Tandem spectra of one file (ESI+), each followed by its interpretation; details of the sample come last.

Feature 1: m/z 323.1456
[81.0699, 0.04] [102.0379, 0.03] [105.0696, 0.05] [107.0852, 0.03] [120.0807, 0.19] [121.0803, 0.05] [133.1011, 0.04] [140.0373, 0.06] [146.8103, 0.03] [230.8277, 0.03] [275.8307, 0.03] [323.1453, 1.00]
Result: Small ions: 133.1011 C10H13+, 120.0807 C8H10N+, 107.0852 C8H11+, 105.0696 C8H9+, 81.0699 C6H9+. Often a marker: 120.0807 (phenylalanine immonium); isomers are possible. Candidate ion formulas, none certain: C13H27N2O3S2+, score 0.13. Elutes at 4.2 min.

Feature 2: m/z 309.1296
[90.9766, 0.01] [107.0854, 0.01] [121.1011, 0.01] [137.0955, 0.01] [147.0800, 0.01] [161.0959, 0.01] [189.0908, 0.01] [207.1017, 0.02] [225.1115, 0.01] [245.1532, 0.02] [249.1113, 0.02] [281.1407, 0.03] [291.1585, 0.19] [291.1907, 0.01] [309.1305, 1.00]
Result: Best ion formula, uncertain: C14H22NaO6+. This ion alone may not settle the call. Elutes at 4.1 min.

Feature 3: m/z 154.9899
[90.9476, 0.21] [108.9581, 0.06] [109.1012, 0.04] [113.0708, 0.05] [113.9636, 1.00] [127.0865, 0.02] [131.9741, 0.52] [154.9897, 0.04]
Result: Likely inorganic or metal-containing ion. Elutes at 4.1 min.

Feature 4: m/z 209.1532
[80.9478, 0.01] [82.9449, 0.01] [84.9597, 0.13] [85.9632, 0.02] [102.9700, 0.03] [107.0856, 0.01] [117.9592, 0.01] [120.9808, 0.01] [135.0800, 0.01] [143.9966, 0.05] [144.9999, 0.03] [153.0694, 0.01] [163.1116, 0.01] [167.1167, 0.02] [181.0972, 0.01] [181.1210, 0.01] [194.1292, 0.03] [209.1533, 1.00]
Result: Ion formula C13H21O2+; adduct and structure open. This scan alone may not settle the call. Elutes at 4.1 min.

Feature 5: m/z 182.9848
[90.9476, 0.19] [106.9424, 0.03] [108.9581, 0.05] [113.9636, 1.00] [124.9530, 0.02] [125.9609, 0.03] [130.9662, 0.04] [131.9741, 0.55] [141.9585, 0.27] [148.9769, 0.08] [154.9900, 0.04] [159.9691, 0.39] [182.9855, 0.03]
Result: Likely inorganic or metal-containing ion. Elutes at 4.0 min.

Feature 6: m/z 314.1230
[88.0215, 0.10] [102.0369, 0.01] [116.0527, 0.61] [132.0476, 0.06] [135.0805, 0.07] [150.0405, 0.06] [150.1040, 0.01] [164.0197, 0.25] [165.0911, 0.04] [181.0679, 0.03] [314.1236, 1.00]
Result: Candidate ion formulas, none certain: C15H24NO2S2+, score 0.68. If right, neutral C15H23NO2S2, [M+H]+. If C15H24NO2S2+: main product ions: 181.0679 C10H13OS+, 165.0911 C10H13O2+, 164.0197 C5H10NOS2+, 150.0405 C5H12NS2+, 135.0805 C9H11O+, 132.0476 C5H10NOS+, 116.0527 C5H10NS+, 88.0215 C3H6NS+. Elutes at 4.1 min.

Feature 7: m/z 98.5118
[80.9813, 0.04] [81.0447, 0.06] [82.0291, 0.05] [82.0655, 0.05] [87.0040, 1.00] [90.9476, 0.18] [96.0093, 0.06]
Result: No confident match or formula. Elutes at 4.1 min.

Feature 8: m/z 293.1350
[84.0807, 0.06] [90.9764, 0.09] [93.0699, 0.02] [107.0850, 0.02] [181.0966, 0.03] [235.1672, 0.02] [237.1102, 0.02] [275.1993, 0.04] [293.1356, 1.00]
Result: Small ions: 107.0850 C8H11+, 93.0699 C7H9+, 84.0807 C5H10N+. Often a marker: 84.0807 (lysine or pipecolate immonium); isomers are possible. Elutes at 4.1 min.

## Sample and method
Source: Homo sapiens
MS platform: Q Exactive
Method: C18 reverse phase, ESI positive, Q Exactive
Material: tooth powder
Extract: methanol-water (1:1)
Clinical group: no disease reported
Data set: phase2 1000 teeth
